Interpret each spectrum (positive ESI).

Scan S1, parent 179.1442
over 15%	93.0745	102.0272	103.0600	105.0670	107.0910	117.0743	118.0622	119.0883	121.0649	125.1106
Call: Best ion formula, uncertain: C12H19O+. Much of the strong signal is not assigned to this ion. RT 929 s.

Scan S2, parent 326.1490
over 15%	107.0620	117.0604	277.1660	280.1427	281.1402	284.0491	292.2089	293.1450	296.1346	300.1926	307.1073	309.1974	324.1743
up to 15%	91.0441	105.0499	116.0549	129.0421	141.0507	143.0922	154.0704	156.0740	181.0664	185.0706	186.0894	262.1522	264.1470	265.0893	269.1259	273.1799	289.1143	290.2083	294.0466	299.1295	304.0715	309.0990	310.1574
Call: Neutral losses: CH2O to 296.1346, CH2O2 to 280.1427. No confident formula. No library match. RT 924 s.

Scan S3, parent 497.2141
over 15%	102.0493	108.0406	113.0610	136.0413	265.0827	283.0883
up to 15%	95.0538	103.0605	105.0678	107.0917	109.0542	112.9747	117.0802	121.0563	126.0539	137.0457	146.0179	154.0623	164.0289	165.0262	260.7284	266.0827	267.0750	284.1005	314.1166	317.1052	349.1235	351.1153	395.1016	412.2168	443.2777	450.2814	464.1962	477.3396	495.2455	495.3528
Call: Best ion formula, uncertain: C23H33N2O10+. RT 933 s.
Peaks:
- 105.0678 C8H9+
- 113.0610 C6H9O2+
- 126.0539 C6H8NO2+

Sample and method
Sample origin: Bacteria (unidentified marine isolate)
Acquired on: micrOTOF-Q II
Medium: A1 liquid medium
Material: bacterial culture extract
Method: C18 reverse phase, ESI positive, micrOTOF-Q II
Insecticidal activity class: C
Extract: ethyl acetate
Study: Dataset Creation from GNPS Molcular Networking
